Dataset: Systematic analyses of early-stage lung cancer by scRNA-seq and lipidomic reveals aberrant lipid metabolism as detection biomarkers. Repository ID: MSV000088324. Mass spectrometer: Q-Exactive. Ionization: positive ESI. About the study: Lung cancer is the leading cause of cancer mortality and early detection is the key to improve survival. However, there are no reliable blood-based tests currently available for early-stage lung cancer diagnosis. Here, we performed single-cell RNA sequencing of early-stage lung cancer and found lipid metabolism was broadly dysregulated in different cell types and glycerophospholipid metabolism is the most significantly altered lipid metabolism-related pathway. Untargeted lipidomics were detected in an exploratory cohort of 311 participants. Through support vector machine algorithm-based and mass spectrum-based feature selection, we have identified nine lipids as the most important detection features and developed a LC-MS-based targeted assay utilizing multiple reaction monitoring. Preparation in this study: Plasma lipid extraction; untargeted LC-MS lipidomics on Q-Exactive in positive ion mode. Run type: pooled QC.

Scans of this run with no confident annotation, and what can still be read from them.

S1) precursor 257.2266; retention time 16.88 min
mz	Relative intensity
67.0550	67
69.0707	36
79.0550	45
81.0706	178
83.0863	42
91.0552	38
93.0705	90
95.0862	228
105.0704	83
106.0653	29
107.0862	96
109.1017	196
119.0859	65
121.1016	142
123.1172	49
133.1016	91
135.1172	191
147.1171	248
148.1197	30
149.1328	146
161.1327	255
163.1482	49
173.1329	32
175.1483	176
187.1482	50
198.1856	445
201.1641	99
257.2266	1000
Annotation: The ion is C19H29+. Estimated probability 0.97.
Possible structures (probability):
  CC12C=CCC1C1CC=C3CCCCC3(C)C1CC2 as [M+H]+ (21%)
  Androstenol, CC12C=CCC1C1CCC3CC(O)CCC3(C)C1CC2 as [M+H-H2O]+ (7%)
  Androstane-3,17-diol, CC12CCC3C(CCC4CC(O)CCC43C)C1CCC2O as [M+H-2H2O]+ (6%)
  CC12CCCC=C1CCC1C2CCC2(C)C(O)CCC12 as [M+H-H2O]+ (4%)
  not listed (62%)

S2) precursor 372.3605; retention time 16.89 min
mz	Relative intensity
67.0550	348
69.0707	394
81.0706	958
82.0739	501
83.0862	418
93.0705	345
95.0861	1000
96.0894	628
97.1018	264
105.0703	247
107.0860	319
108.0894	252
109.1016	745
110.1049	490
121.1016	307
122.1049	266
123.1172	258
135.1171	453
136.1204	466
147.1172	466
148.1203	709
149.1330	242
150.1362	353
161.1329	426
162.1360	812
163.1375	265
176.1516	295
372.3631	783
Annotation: Fragments with one fitting formula: 147.1172 C11H15+, 135.1171 C10H15+, 109.1016 C8H13+, 95.0861 C7H11+, 81.0706 C6H9+.

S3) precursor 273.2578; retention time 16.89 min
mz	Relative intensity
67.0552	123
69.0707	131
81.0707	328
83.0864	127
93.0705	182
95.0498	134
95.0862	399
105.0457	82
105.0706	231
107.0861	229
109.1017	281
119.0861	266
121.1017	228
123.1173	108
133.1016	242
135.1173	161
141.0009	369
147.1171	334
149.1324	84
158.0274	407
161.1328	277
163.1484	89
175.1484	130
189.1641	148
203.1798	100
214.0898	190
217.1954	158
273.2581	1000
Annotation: Best ion formula, uncertain: C20H33+. Estimated probability 0.74.

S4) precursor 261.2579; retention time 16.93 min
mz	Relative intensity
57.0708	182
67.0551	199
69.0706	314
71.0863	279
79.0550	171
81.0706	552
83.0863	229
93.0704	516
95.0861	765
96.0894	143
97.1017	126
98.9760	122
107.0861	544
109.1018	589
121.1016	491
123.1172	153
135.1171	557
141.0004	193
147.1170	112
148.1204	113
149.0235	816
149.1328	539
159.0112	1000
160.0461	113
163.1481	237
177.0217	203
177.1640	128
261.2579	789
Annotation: Best ion formula, uncertain: C19H33+. Estimated probability 0.76.

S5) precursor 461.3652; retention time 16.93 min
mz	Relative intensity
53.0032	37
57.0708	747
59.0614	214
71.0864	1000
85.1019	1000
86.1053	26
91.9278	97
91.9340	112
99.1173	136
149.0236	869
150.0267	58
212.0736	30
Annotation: [M+H]+ of C29H48O4; a weak lead is CC(C)CCCCCCCCOC(=O)c1ccccc1C(=O)OCCCCCCCC(C)C or something close to it. Likely class: Benzene and substituted derivatives. Estimated probability 0.51.
Possible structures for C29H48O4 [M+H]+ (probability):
  CC(C)CCCCCCCCOC(=O)c1ccccc1C(=O)OCCCCCCCC(C)C (8%)
  1-O-decyl 2-O-undecyl benzene-1,2-dicarboxylate, CCCCCCCCCCCOC(=O)c1ccccc1C(=O)OCCCCCCCCCC (8%)
  CC(C)CCCCCCCCCCOC(=O)c1ccccc1C(=O)OCCCCCC(C)C (5%)
  1-O-decyl 2-O-(9-methyldecyl) benzene-1,2-dicarboxylate, CCCCCCCCCCOC(=O)c1ccccc1C(=O)OCCCCCCCCC(C)C (4%)
  2-O-(8-methylnonyl) 1-O-undecyl benzene-1,2-dicarboxylate, CCCCCCCCCCCOC(=O)c1ccccc1C(=O)OCCCCCCCC(C)C (3%)
  not listed (72%)

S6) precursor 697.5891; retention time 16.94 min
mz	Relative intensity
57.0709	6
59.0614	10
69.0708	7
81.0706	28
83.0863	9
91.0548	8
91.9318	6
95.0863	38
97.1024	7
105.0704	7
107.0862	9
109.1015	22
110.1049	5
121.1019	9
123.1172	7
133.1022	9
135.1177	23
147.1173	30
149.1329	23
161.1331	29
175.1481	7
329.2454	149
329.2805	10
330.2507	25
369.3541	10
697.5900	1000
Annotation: Tentatively the lipid CE 20:3 (C47H78O2, [M+Na]+). Estimated probability 0.55.

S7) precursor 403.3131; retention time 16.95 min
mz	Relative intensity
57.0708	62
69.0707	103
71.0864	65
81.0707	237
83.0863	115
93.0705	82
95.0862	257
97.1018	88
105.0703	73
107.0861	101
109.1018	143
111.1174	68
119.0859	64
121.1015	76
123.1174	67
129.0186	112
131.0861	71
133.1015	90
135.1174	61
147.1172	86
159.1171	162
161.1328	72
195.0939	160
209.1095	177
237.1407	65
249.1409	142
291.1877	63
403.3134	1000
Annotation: Candidate ion formulas, none certain: C28H39N2+ 0.12. Fragments with one fitting formula: 159.1171 C12H15+, 109.1018 C8H13+, 95.0862 C7H11+, 83.0863 C6H11+, 81.0707 C6H9+.

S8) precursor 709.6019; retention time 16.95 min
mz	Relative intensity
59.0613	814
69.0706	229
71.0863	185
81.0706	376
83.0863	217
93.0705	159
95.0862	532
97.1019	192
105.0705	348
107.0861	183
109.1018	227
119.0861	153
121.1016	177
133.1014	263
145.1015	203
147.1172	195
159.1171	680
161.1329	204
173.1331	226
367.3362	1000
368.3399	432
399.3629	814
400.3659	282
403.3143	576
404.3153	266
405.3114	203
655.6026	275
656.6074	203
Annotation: Fragments with one fitting formula: 159.1171 C12H15+, 105.0705 C8H9+, 95.0862 C7H11+, 81.0706 C6H9+, 59.0613 C2H7N2+.

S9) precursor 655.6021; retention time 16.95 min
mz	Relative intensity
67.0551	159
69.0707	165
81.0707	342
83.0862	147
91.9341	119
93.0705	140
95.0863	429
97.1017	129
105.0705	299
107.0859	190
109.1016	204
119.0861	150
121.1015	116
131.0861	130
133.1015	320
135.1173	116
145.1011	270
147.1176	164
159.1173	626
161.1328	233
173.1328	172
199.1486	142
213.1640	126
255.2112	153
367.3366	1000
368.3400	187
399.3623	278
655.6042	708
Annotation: C44H79O3+; most likely C44H78O3 as [M+H]+. No structure assigned. Likely class: Steroids and steroid derivatives. Estimated probability 0.88.

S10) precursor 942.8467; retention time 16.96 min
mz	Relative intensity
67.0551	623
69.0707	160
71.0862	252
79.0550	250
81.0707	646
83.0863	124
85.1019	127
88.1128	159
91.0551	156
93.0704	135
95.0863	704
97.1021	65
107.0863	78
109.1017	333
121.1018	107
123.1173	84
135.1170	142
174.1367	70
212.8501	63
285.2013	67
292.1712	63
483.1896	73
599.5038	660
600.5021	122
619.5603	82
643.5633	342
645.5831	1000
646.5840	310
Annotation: Assigned ions: 645.5831 C42H77O4+, 599.5038 C39H67O4+, 95.0863 C7H11+, 81.0707 C6H9+. Best ion formula, uncertain: C60H112NO6+. Estimated probability 0.81.

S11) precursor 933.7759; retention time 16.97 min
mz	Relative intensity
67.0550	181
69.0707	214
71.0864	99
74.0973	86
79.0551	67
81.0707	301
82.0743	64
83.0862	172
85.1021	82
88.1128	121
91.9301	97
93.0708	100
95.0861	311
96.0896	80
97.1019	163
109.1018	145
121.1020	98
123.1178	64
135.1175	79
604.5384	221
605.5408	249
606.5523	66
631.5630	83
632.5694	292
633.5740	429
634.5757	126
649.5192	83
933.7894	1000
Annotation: Best ion formula, uncertain: C59H104NaO6+. What was isolated is the M+2 isotope of that ion. Estimated probability 0.52.

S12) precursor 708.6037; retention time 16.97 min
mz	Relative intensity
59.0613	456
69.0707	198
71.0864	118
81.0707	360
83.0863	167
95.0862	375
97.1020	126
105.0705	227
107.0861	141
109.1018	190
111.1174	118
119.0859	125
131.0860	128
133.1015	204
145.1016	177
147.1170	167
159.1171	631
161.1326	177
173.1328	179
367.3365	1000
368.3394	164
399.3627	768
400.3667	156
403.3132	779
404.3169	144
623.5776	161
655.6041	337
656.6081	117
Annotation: Best ion formula, uncertain: C44H83ClNO3+. Estimated probability 0.86.

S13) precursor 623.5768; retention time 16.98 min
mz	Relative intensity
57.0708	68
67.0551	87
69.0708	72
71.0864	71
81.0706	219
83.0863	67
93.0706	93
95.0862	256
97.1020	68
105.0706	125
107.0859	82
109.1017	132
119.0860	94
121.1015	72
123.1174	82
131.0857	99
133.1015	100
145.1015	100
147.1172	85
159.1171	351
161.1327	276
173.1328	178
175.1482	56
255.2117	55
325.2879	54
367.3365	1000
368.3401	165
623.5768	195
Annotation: Best ion formula, uncertain: C43H75O2+. Likely class: Steroids and steroid derivatives. Estimated probability 0.76.
Possible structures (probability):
  CCCCCCCCCCCCCCCC(=O)OC1CCC2(C)C(=CC=C3C2CCC2(C)C3CCC2C(C)CCCC(C)C)C1 as [M+H]+ (17%)
  CCCCCCCCCCCCCCCC(=O)OC1CCC2(C)C3CCC4(C)C(C(C)CCCC(C)C)CCC4C3CC3OC32C1 as [M+H-H2O]+ (4%)
  not listed (79%)

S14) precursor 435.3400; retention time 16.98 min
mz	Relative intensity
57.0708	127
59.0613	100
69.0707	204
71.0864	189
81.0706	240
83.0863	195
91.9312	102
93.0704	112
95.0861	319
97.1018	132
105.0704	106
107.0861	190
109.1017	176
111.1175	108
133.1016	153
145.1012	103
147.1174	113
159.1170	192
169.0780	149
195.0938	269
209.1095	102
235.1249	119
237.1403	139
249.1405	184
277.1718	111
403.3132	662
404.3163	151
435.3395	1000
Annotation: Candidate ion formulas, none certain: C29H43N2O+ 0.09. Fragments with one fitting formula: 107.0861 C8H11+, 95.0861 C7H11+, 83.0863 C6H11+, 81.0706 C6H9+, 69.0707 C5H9+.

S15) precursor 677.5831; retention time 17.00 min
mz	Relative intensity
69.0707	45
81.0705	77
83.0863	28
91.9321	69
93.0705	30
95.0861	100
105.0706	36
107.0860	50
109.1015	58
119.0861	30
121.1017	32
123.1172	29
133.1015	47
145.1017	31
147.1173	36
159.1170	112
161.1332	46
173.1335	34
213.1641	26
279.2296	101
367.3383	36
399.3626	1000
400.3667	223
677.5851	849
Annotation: Fragments: 279.2296 C16H32NaO2+, 159.1170 C12H15+. Best ion formula, uncertain: C44H78NaO3+. Estimated probability 0.64.

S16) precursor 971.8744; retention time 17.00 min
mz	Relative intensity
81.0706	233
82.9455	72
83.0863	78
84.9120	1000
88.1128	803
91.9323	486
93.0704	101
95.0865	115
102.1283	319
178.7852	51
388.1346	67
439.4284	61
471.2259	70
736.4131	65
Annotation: Best ion formula, uncertain: C61H115N2O6+. This ion alone may not settle the call. Estimated probability 0.90.

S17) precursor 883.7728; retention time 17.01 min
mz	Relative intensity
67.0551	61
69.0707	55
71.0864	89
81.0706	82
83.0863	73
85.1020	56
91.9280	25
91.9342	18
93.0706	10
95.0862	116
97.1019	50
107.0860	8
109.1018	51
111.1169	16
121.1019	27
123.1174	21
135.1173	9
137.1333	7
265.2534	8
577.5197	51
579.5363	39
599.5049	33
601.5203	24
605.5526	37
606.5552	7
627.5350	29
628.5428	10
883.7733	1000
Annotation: C55H104NaO6+; most likely C55H104O6 as [M+Na]+. No structure assigned. Likely class: Glycerolipids. Estimated probability 0.87.

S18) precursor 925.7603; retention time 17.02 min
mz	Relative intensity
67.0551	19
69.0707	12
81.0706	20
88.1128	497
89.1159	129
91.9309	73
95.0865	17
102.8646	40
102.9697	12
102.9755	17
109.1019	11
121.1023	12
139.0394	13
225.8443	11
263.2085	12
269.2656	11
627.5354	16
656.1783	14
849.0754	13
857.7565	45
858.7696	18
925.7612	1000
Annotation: Best ion formula, uncertain: C57H106KO6+. This ion alone may not settle the call.

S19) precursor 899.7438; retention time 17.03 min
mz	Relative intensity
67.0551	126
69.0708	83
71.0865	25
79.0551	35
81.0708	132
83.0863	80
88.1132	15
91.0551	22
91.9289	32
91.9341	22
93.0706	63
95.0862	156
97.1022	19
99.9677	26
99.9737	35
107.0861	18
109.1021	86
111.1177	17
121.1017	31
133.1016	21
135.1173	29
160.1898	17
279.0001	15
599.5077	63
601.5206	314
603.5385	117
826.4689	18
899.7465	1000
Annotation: Best ion formula, uncertain: C55H104KO6+.
